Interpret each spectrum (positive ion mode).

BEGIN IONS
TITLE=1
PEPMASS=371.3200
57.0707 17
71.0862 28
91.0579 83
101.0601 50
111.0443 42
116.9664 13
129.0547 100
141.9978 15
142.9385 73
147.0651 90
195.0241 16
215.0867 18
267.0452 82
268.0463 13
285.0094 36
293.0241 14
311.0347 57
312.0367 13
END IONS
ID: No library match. No formula scored well. Low-mass fragments fit 129.0547 C6H9O3+, 111.0443 C6H7O2+, 101.0601 C5H9O2+, 71.0862 C5H11+. tR 207 s.

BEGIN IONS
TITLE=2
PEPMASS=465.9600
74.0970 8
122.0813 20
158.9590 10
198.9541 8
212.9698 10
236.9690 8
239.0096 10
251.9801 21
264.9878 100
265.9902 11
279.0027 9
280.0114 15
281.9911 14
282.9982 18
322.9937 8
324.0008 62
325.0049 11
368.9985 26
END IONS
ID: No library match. No formula scored well. Low-mass fragments fit 122.0813 C4H12NO3+, 74.0970 C4H12N+. tR 210 s.

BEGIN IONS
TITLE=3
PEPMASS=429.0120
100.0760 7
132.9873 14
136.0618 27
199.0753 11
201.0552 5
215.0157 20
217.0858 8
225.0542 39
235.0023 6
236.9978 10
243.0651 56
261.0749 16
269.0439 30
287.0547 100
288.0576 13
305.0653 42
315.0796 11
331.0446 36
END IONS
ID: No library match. No formula scored well. Low-mass fragments fit 136.0618 C5H6N5+, 100.0760 C5H10NO+. tR 211 s.

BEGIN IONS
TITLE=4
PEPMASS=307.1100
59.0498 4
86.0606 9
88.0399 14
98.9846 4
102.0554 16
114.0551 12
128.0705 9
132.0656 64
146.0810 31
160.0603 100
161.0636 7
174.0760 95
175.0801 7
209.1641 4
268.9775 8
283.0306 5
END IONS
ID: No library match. No formula scored well. Low-mass fragments fit 132.0656 C5H10NO3+, 114.0551 C5H8NO2+, 102.0554 C4H8NO2+, 88.0399 C3H6NO2+, 86.0606 C4H8NO+. tR 212 s.

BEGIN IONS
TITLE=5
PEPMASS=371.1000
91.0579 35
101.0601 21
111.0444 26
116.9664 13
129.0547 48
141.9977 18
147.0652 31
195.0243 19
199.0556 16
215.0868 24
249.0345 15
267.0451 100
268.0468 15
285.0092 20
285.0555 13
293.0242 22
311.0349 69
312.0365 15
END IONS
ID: Reads as metal adduct ion. Confidence 0.52. tR 213 s.

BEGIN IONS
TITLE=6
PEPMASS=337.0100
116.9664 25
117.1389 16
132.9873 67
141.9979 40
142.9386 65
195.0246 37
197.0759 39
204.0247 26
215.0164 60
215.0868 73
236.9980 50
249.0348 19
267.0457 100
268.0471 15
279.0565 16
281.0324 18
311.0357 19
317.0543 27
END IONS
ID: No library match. No formula scored well. Low-mass fragments fit 117.1389 C6H17N2+. tR 214 s.

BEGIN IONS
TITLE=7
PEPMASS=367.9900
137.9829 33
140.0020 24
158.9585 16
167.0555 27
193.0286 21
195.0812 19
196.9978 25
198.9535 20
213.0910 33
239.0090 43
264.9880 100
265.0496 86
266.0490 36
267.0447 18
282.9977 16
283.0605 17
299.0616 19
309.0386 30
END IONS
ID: Tentative composition C14H12NO5P2S+. tR 215 s.

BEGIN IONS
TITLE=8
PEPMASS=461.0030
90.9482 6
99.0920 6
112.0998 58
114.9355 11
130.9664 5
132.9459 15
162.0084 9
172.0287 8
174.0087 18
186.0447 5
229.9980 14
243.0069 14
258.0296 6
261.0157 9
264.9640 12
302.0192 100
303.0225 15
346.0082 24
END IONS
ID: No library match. No formula scored well. Low-mass fragments fit 99.0920 C5H11N2+. tR 216 s.

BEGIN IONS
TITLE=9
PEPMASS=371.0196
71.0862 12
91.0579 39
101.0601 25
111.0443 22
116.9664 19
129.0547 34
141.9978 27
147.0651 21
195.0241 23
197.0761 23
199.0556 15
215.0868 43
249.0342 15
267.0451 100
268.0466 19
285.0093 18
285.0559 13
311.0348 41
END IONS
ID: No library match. No formula scored well. Low-mass fragments fit 129.0547 C6H9O3+, 111.0443 C6H7O2+, 101.0601 C5H9O2+, 71.0862 C5H11+. tR 218 s.

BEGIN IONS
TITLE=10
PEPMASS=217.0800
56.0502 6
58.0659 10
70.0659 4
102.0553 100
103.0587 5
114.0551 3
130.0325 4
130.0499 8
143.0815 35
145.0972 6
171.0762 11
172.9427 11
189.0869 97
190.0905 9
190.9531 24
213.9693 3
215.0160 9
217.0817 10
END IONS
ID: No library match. No formula scored well. Precursor loses CO to 189.0869, CH2O2 to 171.0762, C2H2O3 to 143.0815. Low-mass fragments fit 145.0972 C6H13N2O2+, 143.0815 C6H11N2O2+, 130.0499 C5H8NO3+, 102.0553 C4H8NO2+. tR 218 s.

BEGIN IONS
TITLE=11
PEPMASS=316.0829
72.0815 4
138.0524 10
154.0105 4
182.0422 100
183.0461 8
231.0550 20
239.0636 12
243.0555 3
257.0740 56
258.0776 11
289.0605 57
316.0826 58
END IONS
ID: Ion formula C10H16N2NaO8+; adduct and structure open. What was isolated is the M+1 isotope of that ion. tR 219 s.

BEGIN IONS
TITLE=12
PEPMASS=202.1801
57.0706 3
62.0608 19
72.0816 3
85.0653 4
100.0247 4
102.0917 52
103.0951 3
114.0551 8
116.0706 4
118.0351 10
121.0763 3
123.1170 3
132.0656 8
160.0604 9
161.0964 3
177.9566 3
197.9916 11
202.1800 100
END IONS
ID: Tentatively 4-Hydroxy-1-(2-hydroxyethyl)-2,2,6,6-tetramethylpiperidine, CC1(C)CC(O)CC(C)(C)N1CCO (C11H23NO2, [M+H]+). Confidence 0.51. tR 221 s.
Chance of each structure for C11H23NO2 [M+H]+: 4-Hydroxy-1-(2-hydroxyethyl)-2,2,6,6-tetramethylpiperidine, CC1(C)CC(O)CC(C)(C)N1CCO, p=0.51; other, p=0.49
Peak assignments: 57.0706 C4H9+ (C7H15NO2 lost); 62.0608 C2H8NO+ (C9H16O lost); 72.0816 C4H10N+ (C7H14O2 lost); 85.0653 C5H9O+ (C6H15NO lost); 102.0917 C5H12NO+ (C6H12O lost); 116.0706 C5H10NO2+ (C6H14 lost); 123.1170 C9H15+ (C2H9NO2 lost); 202.1800 C11H24NO2+ precursor

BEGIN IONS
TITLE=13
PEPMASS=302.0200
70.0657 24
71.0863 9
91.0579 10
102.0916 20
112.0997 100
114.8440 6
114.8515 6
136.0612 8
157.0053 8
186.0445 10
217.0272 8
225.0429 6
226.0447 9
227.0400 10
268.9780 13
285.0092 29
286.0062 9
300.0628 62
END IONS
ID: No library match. No formula scored well. Low-mass fragments fit 71.0863 C5H11+, 70.0657 C4H8N+. tR 223 s.

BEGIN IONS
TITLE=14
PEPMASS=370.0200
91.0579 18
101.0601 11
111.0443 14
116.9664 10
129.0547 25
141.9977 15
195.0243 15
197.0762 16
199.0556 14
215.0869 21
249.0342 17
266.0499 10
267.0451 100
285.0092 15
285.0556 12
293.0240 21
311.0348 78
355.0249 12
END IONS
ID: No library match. No formula scored well. Low-mass fragments fit 129.0547 C6H9O3+, 111.0443 C6H7O2+, 101.0601 C5H9O2+. tR 223 s.

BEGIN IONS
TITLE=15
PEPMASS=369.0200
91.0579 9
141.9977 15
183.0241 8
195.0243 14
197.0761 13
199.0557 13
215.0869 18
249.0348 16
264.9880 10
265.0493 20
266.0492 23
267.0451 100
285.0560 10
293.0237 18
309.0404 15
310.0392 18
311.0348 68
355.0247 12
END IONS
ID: Reads as calcium adduct ion (CaC18H14O4Cl+). Confidence 0.65. tR 223 s.

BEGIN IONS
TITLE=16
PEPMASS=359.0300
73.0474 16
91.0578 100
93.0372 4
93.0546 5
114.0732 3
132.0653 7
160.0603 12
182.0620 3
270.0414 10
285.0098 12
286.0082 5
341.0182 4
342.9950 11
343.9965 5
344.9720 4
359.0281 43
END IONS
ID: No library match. Formula candidates: C14H12N2NaO6S+ 0.12. Low-mass fragments fit 93.0546 C3H9O3+. tR 225 s.

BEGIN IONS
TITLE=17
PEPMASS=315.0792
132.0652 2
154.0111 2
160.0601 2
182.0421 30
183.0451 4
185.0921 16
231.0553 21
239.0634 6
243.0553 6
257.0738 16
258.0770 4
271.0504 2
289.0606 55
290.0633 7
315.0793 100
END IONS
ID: Ion formula C10H16N2NaO8+; adduct and structure open. tR 225 s.

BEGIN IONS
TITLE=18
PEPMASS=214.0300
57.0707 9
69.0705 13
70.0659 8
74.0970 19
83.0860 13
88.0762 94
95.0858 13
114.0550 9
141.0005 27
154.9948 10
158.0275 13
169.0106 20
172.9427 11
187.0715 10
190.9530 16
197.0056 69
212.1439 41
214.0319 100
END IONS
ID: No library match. No formula scored well. Low-mass fragments fit 114.0550 C5H8NO2+. tR 226 s.

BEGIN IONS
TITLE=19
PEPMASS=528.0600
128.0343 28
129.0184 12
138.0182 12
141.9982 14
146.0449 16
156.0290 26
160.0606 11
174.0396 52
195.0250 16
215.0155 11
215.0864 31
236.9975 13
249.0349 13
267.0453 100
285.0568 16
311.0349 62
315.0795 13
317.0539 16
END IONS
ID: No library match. No formula scored well. Low-mass fragments fit 128.0343 C5H6NO3+. tR 229 s.

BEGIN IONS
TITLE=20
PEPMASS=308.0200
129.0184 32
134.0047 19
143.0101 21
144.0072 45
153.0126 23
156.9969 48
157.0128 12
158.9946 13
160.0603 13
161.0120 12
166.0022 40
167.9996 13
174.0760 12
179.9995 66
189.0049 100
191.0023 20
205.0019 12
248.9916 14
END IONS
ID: Reads as calcium adduct ion (CaC9H15NO6Cl+). Confidence 0.65. tR 233 s.

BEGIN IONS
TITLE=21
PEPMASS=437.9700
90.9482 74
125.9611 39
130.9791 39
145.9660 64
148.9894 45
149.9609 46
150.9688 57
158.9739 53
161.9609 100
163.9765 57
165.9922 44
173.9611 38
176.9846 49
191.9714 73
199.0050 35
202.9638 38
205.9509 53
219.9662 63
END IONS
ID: Reads as inorganic or metal-containing ion. Confidence 0.80. tR 233 s.

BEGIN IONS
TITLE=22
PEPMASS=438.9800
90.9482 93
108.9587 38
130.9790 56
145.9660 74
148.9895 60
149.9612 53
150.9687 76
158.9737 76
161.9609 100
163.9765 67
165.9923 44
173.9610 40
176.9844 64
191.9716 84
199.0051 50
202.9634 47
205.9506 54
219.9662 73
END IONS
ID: Reads as inorganic or metal-containing ion. Confidence 0.80. tR 233 s.

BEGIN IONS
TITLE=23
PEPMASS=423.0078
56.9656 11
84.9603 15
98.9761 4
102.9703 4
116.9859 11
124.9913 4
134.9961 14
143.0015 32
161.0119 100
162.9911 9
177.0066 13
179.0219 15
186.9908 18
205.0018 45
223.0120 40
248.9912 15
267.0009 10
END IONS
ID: Reads as metal adduct ion. Confidence 0.62. tR 235 s.

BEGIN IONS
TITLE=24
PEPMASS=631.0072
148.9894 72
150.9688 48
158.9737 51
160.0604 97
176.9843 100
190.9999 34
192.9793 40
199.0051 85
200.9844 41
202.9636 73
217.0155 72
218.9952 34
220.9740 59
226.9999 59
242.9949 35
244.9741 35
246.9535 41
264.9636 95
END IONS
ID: Reads as inorganic or metal-containing ion. Confidence 0.80. tR 236 s.

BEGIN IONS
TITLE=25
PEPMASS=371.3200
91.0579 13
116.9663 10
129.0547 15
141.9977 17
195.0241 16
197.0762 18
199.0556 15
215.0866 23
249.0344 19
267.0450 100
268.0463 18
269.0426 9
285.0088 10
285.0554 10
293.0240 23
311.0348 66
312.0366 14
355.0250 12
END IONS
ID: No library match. No formula scored well. Low-mass fragments fit 129.0547 C6H9O3+. tR 237 s.

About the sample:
Species: Theonella swinhoei
Acquired on: Q Exactive
Preparation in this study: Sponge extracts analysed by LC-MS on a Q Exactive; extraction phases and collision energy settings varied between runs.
Dataset: Theonella swinhoei (white chemotype)
